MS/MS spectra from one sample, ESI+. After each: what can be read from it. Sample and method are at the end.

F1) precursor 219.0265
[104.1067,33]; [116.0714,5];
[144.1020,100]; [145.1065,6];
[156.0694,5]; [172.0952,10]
Tentative composition C9H8NaO5+. Another ion of the same compound would help confirm this. Much of the strong signal is not assigned to this ion. Elutes at 0.2 min.

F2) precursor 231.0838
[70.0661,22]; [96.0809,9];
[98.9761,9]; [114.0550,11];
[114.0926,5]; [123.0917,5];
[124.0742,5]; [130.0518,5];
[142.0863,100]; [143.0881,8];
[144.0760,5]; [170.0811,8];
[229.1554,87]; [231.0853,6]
Small ions: 123.0917 C7H11N2+, 114.0550 C5H8NO2+, 96.0809 C6H10N+. Formula: undetermined. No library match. Elutes at 0.3 min.

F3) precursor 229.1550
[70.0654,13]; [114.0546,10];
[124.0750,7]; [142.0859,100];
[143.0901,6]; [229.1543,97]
[M]+ of C11H21N2O3; best candidate, uncertain: Tmap, CC(C(=O)N1CCCC1C(=O)[O-])[N+](C)(C)C. Elutes at 0.5 min.
Fragment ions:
  m/z 229.1543 precursor
  m/z 142.0859 C7H12NO2+ (loss of C4H9NO)
  m/z 124.0750 C7H10NO+
  m/z 114.0546 C5H8NO2+
  m/z 70.0654 C4H8N+
Structure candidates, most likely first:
  0.67 Tmap, CC(C(=O)N1CCCC1C(=O)[O-])[N+](C)(C)C as [M]+
  0.03 C[N+](C)(C)CCC(=O)N1CCCC1C(=O)O as [M]+ (in silico)
  0.30 none of these

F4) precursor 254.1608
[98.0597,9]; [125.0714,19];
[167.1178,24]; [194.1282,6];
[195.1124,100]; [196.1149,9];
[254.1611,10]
[M+H]+ of C11H19N5O2; a weak lead is Verpacamide A, NC(N)=NCCCC1NC(=O)C2CCCN2C1=O or something close to it. Class: Carboxylic acids and derivatives. Elutes at 0.6 min.
Fragment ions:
  m/z 254.1611 precursor
  m/z 195.1124 C10H15N2O2+ (loss of CH5N3)
  m/z 194.1282 C10H16N3O+ (loss of CH4N2O)
  m/z 167.1178 C9H15N2O+ (loss of C2H5N3O)
  m/z 125.0714 C6H9N2O+
  m/z 98.0597 C5H8NO+
Structure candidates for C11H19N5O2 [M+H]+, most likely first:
  0.58 Verpacamide A, NC(N)=NCCCC1NC(=O)C2CCCN2C1=O
  0.42 none of these

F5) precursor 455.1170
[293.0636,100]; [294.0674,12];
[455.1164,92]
Likely formula C18H24O12 ([M+Na]+, ion C18H24NaO12+). A better scan would help confirm this. Elutes at 0.8 min.
Fragment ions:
  m/z 455.1164 precursor
  m/z 293.0636 C12H14NaO7+
Structure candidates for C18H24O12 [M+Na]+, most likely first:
  0.23 Griselinoside, COC(=O)C1=COC(OC2OC(CO)C(O)C(O)C2O)C2C(C(=O)OC)CC(=O)C12
  0.08 Asperulosidic acid, CC(=O)OCC1=CC(O)C2C(C(=O)O)=COC(OC3OC(CO)C(O)C(O)C3O)C12
  0.69 none of these

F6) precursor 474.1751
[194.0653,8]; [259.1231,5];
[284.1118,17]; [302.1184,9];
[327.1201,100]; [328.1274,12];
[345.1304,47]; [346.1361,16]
[M+H]+ of C20H23N7O7, probably Folinic acid, Nc1nc(=O)c2c([nH]1)NCC(CNc1ccc(C(=O)NC(CCC(=O)O)C(=O)O)cc1)N2C=O. Class: Carboxylic acids and derivatives. Elutes at 2.6 min.
Fragment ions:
  m/z 345.1304 C15H17N6O4+
  m/z 327.1201 C15H15N6O3+ (piece *C(=O)c1ccc(NCC2CNc3[nH]c(N)nc(=O)c3N2C=O)cc1)
  m/z 284.1118 C11H16N4O5+•
  m/z 194.0653 C6H12NO6+
Structure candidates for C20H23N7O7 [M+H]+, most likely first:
  0.74 Folinic acid, Nc1nc(=O)c2c([nH]1)NCC(CNc1ccc(C(=O)NC(CCC(=O)O)C(=O)O)cc1)N2C=O
  0.05 CN1C(=O)c2nc(N)nc(=O)n2CC1CNc1ccc(C(=O)NC(CCC(=O)O)C(=O)O)cc1
  0.03 10-Formyltetrahydrofolate, Nc1nc2c(c(=O)[nH]1)NC(CN(C=O)c1ccc(C(=O)NC(CCC(=O)O)C(=O)O)cc1)CN2
  0.18 none of these

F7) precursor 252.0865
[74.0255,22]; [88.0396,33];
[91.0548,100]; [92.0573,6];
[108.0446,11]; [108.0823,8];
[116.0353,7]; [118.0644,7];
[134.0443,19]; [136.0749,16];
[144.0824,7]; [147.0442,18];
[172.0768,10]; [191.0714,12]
[M+H]+ of C12H13NO5, probably Phenylacetylaspartic acid, O=C(O)CC(NC(=O)Cc1ccccc1)C(=O)O. Class: Carboxylic acids and derivatives. Elutes at 3.2 min.
Fragment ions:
  m/z 147.0442 C9H7O2+
  m/z 136.0749 C8H10NO+ (piece *NC(=O)Cc1ccccc1)
  m/z 134.0443 C4H8NO4+ (piece *NC(CC(=O)O)C(=O)O)
  m/z 118.0644 C8H8N+
  m/z 108.0446 C6H6NO+
  m/z 91.0548 C7H7+ benzyl/tropylium
  m/z 88.0396 C3H6NO2+
Structure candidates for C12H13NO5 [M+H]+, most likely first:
  0.74 Phenylacetylaspartic acid, O=C(O)CC(NC(=O)Cc1ccccc1)C(=O)O
  0.26 none of these

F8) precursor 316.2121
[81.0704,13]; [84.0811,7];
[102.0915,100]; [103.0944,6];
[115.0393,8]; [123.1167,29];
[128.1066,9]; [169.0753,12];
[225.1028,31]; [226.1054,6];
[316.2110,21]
Likely formula C16H29NO5 ([M+H]+, ion C16H30NO5+). Elutes at 3.3 min.
Fragment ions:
  m/z 316.2110 precursor
  m/z 128.1066 C7H14NO+
  m/z 123.1167 C9H15+
  m/z 115.0393 C5H7O3+
  m/z 102.0915 C5H12NO+
  m/z 84.0811 C5H10N+
  m/z 81.0704 C6H9+
Structure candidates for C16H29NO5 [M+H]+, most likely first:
  0.11 COC(=O)CCC(=O)OCCN1C(C)(C)CC(O)CC1(C)C
  0.03 CC1(C)CC(OC(=O)CCCC(=O)O)CC(C)(C)N1CCO (in silico)
  0.03 COC(=O)CCC(=O)OC1CC(C)(C)N(CCO)C(C)(C)C1 (in silico)
  0.83 none of these

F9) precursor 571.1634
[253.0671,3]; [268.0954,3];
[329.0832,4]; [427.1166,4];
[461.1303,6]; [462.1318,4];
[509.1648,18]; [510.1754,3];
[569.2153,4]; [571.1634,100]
Tentative composition C23H32NaO15+. A better scan would help confirm this. Elutes at 3.3 min.
Fragment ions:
  m/z 571.1634 precursor
  m/z 509.1648 C22H30NaO12+ (loss of CH2O3)
  m/z 461.1303 C19H25O13+
  m/z 329.0832 C12H18NaO9+

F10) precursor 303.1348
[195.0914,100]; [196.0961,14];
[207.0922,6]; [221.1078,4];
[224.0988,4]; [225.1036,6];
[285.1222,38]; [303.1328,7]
[M+H]+ of C16H18N2O4; best candidate, uncertain: Aspergillspin B, OCC(O)C(O)CC(O)c1nccc2c1[nH]c1ccccc12. Class: Harmala alkaloids. Elutes at 3.3 min.
Fragment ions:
  m/z 303.1328 precursor
  m/z 221.1078 C15H13N2+ (loss of CH6O4)
  m/z 207.0922 C14H11N2+ (loss of C2H8O4)
  m/z 195.0914 C13H11N2+
Structure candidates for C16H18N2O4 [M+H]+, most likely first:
  0.63 Aspergillspin B, OCC(O)C(O)CC(O)c1nccc2c1[nH]c1ccccc12
  0.37 none of these

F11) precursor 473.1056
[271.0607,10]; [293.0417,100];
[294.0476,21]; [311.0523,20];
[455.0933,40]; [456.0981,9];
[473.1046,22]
Likely formula C21H22O11 ([M+Na]+, ion C21H22NaO11+). Elutes at 3.5 min.
Fragment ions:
  m/z 473.1046 precursor
  m/z 455.0933 C21H20NaO10+ (loss of H2O)
  m/z 311.0523 C15H12NaO6+
  m/z 293.0417 C15H10NaO5+
  m/z 271.0607 C15H11O5+

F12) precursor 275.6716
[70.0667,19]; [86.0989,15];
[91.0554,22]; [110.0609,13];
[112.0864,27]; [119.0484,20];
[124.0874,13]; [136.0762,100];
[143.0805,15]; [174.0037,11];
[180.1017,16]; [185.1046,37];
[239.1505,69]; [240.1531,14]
Formula: undetermined. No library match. Elutes at 3.5 min.

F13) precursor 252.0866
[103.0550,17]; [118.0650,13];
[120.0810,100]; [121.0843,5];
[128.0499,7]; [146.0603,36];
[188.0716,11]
[M+H]+ of C12H13NO5; best candidate, uncertain: n-carboxyacetyl-d-phenylalanine, O=C(O)CC(=O)NC(Cc1ccccc1)C(=O)O. Elutes at 3.6 min.
Fragment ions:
  m/z 188.0716 C11H10NO2+ (loss of CH2O2 + H2O)
  m/z 146.0603 C9H8NO+
  m/z 128.0499 C9H6N+
  m/z 120.0810 C8H10N+
  m/z 118.0650 C8H8N+
  m/z 103.0550 C8H7+
Structure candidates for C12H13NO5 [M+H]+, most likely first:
  0.52 n-carboxyacetyl-d-phenylalanine, O=C(O)CC(=O)NC(Cc1ccccc1)C(=O)O
  0.48 none of these

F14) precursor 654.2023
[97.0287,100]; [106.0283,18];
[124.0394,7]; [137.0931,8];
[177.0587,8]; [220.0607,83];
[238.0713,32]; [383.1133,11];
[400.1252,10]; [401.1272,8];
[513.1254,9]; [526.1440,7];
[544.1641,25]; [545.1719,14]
Tentative composition C29H36NO16+. Elutes at 3.7 min.
Fragment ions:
  m/z 513.1254 C22H25O14+
  m/z 400.1252 C17H22NO10+
  m/z 383.1133 C21H19O7+
  m/z 238.0713 C11H12NO5+
  m/z 220.0607 C11H10NO4+
  m/z 124.0394 C6H6NO2+
  m/z 106.0283 C6H4NO+
  m/z 97.0287 C5H5O2+

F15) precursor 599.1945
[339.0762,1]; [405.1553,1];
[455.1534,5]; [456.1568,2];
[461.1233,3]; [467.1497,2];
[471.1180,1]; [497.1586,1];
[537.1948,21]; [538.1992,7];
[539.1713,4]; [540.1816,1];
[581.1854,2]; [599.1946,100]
[M+Na]+ of C25H36O15; a weak lead is CC(O)(CC(=O)O)CC(=O)OCC1OC(OCCc2ccc(O)cc2)C(OC2OCC(O)(CO)C2O)C(O)C1O or something close to it. Elutes at 3.7 min.
Fragment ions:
  m/z 599.1946 precursor
  m/z 581.1854 C25H34NaO14+ (loss of H2O)
  m/z 537.1948 C24H34NaO12+ (loss of CH2O3)
  m/z 405.1553 C21H25O8+
  m/z 339.0762 C8H19O14+
Structure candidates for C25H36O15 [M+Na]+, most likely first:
  0.21 CC(O)(CC(=O)O)CC(=O)OCC1OC(OCCc2ccc(O)cc2)C(OC2OCC(O)(CO)C2O)C(O)C1O
  0.79 none of these

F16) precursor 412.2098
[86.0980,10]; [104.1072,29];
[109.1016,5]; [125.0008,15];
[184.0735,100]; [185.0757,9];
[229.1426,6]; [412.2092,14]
A weak lead: LPC 9:1;O, C17H34NO8P, [M+H]+. Elutes at 3.8 min.
Fragment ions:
  m/z 412.2092 precursor
  m/z 229.1426 C12H21O4+
  m/z 184.0735 C5H15NO4P+
  m/z 125.0008 C2H6O4P+
  m/z 109.1016 C8H13+
  m/z 104.1072 C5H14NO+

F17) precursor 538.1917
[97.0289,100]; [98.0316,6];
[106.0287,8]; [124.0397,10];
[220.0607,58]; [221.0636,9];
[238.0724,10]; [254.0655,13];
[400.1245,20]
[M+H]+ of C25H31NO12; a weak lead is O=C(OCC1(O)COC(OC2C(Oc3ccc(CCO)cc3)OC(CO)C(O)C2O)C1O)c1cccnc1 or something close to it. Class: Organooxygen compounds. Elutes at 3.8 min.
Fragment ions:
  m/z 400.1245 C17H22NO10+
  m/z 254.0655 C11H12NO6+
  m/z 220.0607 C11H10NO4+
  m/z 124.0397 C6H6NO2+
  m/z 106.0287 C6H4NO+
  m/z 97.0289 C5H5O2+
Structure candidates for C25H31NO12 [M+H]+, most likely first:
  0.56 O=C(OCC1(O)COC(OC2C(Oc3ccc(CCO)cc3)OC(CO)C(O)C2O)C1O)c1cccnc1
  0.08 O=C(OCC1(O)COC(OC2C(Oc3ccc(CCO)cc3)OC(CO)C(O)C2O)C1O)c1ccccn1
  0.36 none of these

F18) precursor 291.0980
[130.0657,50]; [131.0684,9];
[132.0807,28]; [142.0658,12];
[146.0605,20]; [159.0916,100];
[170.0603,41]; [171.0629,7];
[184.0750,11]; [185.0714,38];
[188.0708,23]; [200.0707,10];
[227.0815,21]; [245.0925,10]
[M+H]+ of C14H14N2O5; best candidate, uncertain: Malonyltryptophan, O=C(O)CC(=O)NC(Cc1c[nH]c2ccccc12)C(=O)O. Elutes at 3.8 min.
Fragment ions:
  m/z 245.0925 C13H13N2O3+ (loss of CH2O2)
  m/z 227.0815 C13H11N2O2+ (loss of CH2O2 + H2O)
  m/z 200.0707 C12H10NO2+ (loss of C2H5NO3)
  m/z 188.0708 C11H10NO2+
  m/z 185.0714 C11H9N2O+
  m/z 184.0750 C12H10NO+
  m/z 170.0603 C11H8NO+
  m/z 159.0916 C10H11N2+
  m/z 146.0605 C9H8NO+
  m/z 142.0658 C10H8N+
  m/z 132.0807 C9H10N+
  m/z 130.0657 C9H8N+
Structure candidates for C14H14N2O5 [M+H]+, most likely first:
  0.66 Malonyltryptophan, O=C(O)CC(=O)NC(Cc1c[nH]c2ccccc12)C(=O)O
  0.34 none of these

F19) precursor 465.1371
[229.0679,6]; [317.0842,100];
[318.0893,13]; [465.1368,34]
Likely formula C20H26O11 ([M+Na]+, ion C20H26NaO11+). Class: Cinnamic acids and derivatives. Elutes at 3.9 min.
Fragment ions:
  m/z 465.1368 precursor
  m/z 317.0842 C11H18NaO9+
  m/z 229.0679 C8H14NaO6+
Structure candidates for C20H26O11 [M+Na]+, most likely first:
  0.07 O=C(C=Cc1ccccc1)OC1OC(COC2OCC(O)C(O)C2O)C(O)C(O)C1O
  0.04 O=C(C=Cc1ccccc1)OC1OC(COC2OCC(O)(CO)C2O)C(O)C(O)C1O (in silico)
  0.89 none of these

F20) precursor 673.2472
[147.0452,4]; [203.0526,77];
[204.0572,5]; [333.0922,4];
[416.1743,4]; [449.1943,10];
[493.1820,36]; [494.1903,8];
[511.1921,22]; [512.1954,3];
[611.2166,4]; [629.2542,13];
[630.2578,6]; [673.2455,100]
[M+Na]+ of C32H42O14; a weak lead is CC1(C)OC2CC(=O)OCC23C1CC(=O)C1(C)C3CCC(C)(C(OC2OC(CO)C(O)C(O)C2O)c2ccoc2)C12OC2C(=O)O or something close to it. Class: Prenol lipids. Elutes at 4.0 min.
Fragment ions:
  m/z 673.2455 precursor
  m/z 511.1921 C26H32NaO9+
  m/z 494.1903 C26H31NaO8+•
  m/z 493.1820 C26H30NaO8+
  m/z 333.0922 C24H13O2+
  m/z 203.0526 C6H12NaO6+
Structure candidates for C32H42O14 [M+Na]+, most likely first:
  0.55 CC1(C)OC2CC(=O)OCC23C1CC(=O)C1(C)C3CCC(C)(C(OC2OC(CO)C(O)C(O)C2O)c2ccoc2)C12OC2C(=O)O
  0.05 Ichangin 4-glucoside, CC(C)(O)C1CC(=O)C2(C)C(CCC3(C)C(c4ccoc4)OC(=O)C4OC432)C12COC(=O)CC2OC1OC(CO)C(O)C(O)C1O
  0.40 none of these

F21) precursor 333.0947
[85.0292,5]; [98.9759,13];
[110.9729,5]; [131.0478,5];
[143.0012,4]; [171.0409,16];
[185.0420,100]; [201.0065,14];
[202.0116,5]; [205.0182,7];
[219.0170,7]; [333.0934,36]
Likely formula C15H18O7 ([M+Na]+, ion C15H18NaO7+). A better scan would help confirm this. Elutes at 4.0 min.
Fragment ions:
  m/z 333.0934 precursor
  m/z 185.0420 C6H10NaO5+
  m/z 171.0409 C9H8NaO2+
  m/z 85.0292 C4H5O2+
Structure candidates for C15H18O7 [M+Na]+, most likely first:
  0.18 1-O-trans-cinnamoyl-beta-D-glucopyranose, O=C(C=Cc1ccccc1)OC1OC(CO)C(O)C(O)C1O
  0.03 2-(2H-chromen-4-yloxy)-6-(hydroxymethyl)oxane-3,4,5-triol, OCC1OC(OC2=CCOc3ccccc32)C(O)C(O)C1O
  0.79 none of these

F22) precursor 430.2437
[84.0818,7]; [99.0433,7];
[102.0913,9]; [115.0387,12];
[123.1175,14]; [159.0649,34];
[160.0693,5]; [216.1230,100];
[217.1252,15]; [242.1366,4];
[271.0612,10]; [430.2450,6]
[M+H]+ of C21H35NO8, probably COC(=O)CCC(=O)OCCN1C(C)(C)CC(OC(=O)CCC(=O)OC)CC1(C)C. Elutes at 4.1 min.
Fragment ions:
  m/z 430.2450 precursor
  m/z 216.1230 C10H18NO4+
  m/z 159.0649 C7H11O4+ (piece *CCOC(=O)CCC(=O)OC)
  m/z 123.1175 C9H15+
  m/z 115.0387 C5H7O3+ (piece *C(=O)CCC(=O)OC)
  m/z 102.0913 C5H12NO+
  m/z 99.0433 C5H7O2+
  m/z 84.0818 C5H10N+ tetrahydropyridinium (piperidine type)
Structure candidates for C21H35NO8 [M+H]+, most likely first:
  0.78 COC(=O)CCC(=O)OCCN1C(C)(C)CC(OC(=O)CCC(=O)OC)CC1(C)C
  0.22 none of these

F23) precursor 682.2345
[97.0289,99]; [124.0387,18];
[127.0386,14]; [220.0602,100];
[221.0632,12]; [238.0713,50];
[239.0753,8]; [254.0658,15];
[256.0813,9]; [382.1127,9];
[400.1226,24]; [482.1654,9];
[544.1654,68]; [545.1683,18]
Likely formula C31H39NO16 ([M+H]+, ion C31H40NO16+). Elutes at 4.1 min.
Fragment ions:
  m/z 544.1654 C23H30NO14+
  m/z 482.1654 C22H28NO11+
  m/z 400.1226 C17H22NO10+
  m/z 382.1127 C17H20NO9+
  m/z 256.0813 C11H14NO6+
  m/z 254.0658 C11H12NO6+
  m/z 238.0713 C11H12NO5+
  m/z 220.0602 C11H10NO4+
  m/z 127.0386 C6H7O3+
  m/z 124.0387 C6H6NO2+
  m/z 97.0289 C5H5O2+

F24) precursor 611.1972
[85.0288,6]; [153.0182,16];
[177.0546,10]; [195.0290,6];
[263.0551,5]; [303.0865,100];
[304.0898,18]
[M+H]+ of C28H34O15; a weak lead is Hesperidin, COc1ccc(C2CC(=O)c3c(O)cc(OC4OC(COC5OC(C)C(O)C(O)C5O)C(O)C(O)C4O)cc3O2)cc1O or something close to it. Elutes at 4.2 min.
Fragment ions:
  m/z 303.0865 C16H15O6+
  m/z 263.0551 C13H11O6+
  m/z 195.0290 C9H7O5+
  m/z 177.0546 C10H9O3+
  m/z 153.0182 C7H5O4+
  m/z 85.0288 C4H5O2+
Structure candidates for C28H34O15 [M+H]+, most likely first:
  0.52 Hesperidin, COc1ccc(C2CC(=O)c3c(O)cc(OC4OC(COC5OC(C)C(O)C(O)C5O)C(O)C(O)C4O)cc3O2)cc1O
  0.15 Neohesperidin, COc1ccc(C2CC(=O)c3c(O)cc(OC4OC(CO)C(O)C(O)C4OC4OC(C)C(O)C(O)C4O)cc3O2)cc1O
  0.33 none of these

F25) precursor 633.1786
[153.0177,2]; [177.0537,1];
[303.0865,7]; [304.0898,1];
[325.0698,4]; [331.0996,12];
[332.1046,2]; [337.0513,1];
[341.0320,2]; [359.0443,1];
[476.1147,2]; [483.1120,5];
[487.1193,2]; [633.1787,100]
[M+Na]+ of C28H34O15; probably Neohesperidin, COc1ccc(C2CC(=O)c3c(O)cc(OC4OC(CO)C(O)C(O)C4OC4OC(C)C(O)C(O)C4O)cc3O2)cc1O or a near isomer. Class: Flavonoids. Elutes at 4.2 min.
Fragment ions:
  m/z 633.1787 precursor
  m/z 359.0443 C8H16NaO14+
  m/z 341.0320 C8H14NaO13+
  m/z 331.0996 C12H20NaO9+
  m/z 325.0698 C18H13O6+
  m/z 303.0865 C16H15O6+
  m/z 177.0537 C10H9O3+
  m/z 153.0177 C7H5O4+
Structure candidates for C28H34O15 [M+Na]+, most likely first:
  0.10 Neohesperidin, COc1ccc(C2CC(=O)c3c(O)cc(OC4OC(CO)C(O)C(O)C4OC4OC(C)C(O)C(O)C4O)cc3O2)cc1O
  0.06 Hesperidin, COc1ccc(C2CC(=O)c3c(O)cc(OC4OC(COC5OC(C)C(O)C(O)C5O)C(O)C(O)C4O)cc3O2)cc1O
  0.06 COc1cc(C2CC(=O)c3c(O)cc(OC4OC(CO)C(O)C(O)C4OC4OC(C)C(O)C(O)C4O)cc3O2)ccc1O
  0.06 COc1ccc(C=CC(=O)c2c(O)cc(OC3OC(CO)C(O)C(O)C3OC3OC(C)C(O)C(O)C3O)cc2O)cc1O
  0.04 Clematin, COc1cc(C2CC(=O)c3c(O)cc(OC4OC(COC5OC(C)C(O)C(O)C5O)C(O)C(O)C4O)cc3O2)ccc1O
  0.68 none of these

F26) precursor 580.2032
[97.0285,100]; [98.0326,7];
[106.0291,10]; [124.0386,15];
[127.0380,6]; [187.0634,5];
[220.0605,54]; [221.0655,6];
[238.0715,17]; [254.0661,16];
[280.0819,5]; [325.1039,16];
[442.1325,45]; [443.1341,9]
Likely formula C27H33NO13 ([M+H]+, ion C27H34NO13+). Elutes at 4.3 min.
Fragment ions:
  m/z 280.0819 C13H14NO6+
  m/z 254.0661 C11H12NO6+
  m/z 238.0715 C11H12NO5+
  m/z 220.0605 C11H10NO4+
  m/z 127.0380 C6H7O3+
  m/z 124.0386 C6H6NO2+
  m/z 106.0291 C6H4NO+
  m/z 97.0285 C5H5O2+

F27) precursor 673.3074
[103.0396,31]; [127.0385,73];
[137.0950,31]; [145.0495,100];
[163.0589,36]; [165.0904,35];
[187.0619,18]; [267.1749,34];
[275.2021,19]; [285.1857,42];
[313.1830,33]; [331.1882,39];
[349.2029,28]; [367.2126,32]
Likely formula C32H48O15 ([M+H]+, ion C32H49O15+). Elutes at 4.3 min.
Fragment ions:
  m/z 367.2126 C20H31O6+
  m/z 285.1857 C19H25O2+
  m/z 267.1749 C19H23O+
  m/z 165.0904 C10H13O2+
  m/z 145.0495 C6H9O4+
  m/z 127.0385 C6H7O3+
  m/z 103.0396 C4H7O3+

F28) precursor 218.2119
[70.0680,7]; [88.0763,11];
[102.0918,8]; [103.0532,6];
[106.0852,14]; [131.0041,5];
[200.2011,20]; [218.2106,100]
The ion is C12H28NO2+. A better scan would help confirm this. Elutes at 4.3 min.
Fragment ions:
  m/z 218.2106 precursor
  m/z 200.2011 C12H26NO+ (loss of H2O)

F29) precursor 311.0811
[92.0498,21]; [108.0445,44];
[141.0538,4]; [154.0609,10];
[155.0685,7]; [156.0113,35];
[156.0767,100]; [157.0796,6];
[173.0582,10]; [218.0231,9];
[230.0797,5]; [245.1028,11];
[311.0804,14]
[M+H]+ of C12H14N4O4S, probably Sulfadimethoxine, COc1cc(NS(=O)(=O)c2ccc(N)cc2)nc(OC)n1. Class: Benzene and substituted derivatives. Elutes at 4.6 min.
Fragment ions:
  m/z 311.0804 precursor
  m/z 245.1028 C12H13N4O2+ (loss of H2O2S)
  m/z 218.0231 C6H8N3O4S+ (piece *S(=O)(=O)Nc1cc(OC)nc(OC)n1)
  m/z 156.0767 C6H10N3O2+ (piece *Nc1cc(OC)nc(OC)n1)
  m/z 156.0113 C6H6NO2S+ (piece *S(=O)(=O)c1ccc(N)cc1)
  m/z 154.0609 C6H8N3O2+ (piece *Nc1cc(OC)nc(OC)n1)
  m/z 141.0538 C7H9O3+
  m/z 108.0445 C6H6NO+
  m/z 92.0498 C6H6N+ (piece *c1ccc(N)cc1)
Structure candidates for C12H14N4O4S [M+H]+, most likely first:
  0.79 Sulfadimethoxine, COc1cc(NS(=O)(=O)c2ccc(N)cc2)nc(OC)n1
  0.09 sulphamoprine, COc1cc(OC)nc(NS(=O)(=O)c2ccc(N)cc2)n1
  0.05 Sulfadoxine, COc1ncnc(NS(=O)(=O)c2ccc(N)cc2)c1OC
  0.07 none of these

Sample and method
Source given for the study: food metagenome
Mass spectrometer: maXis
Preparation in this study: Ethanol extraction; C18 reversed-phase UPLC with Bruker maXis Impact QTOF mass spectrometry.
Material: food
Extract: ethanol
Method: C18 RP-UPLC, Bruker maXis Impact QTOF
Dataset: ONR - Human Diet - QTOF
MassIVE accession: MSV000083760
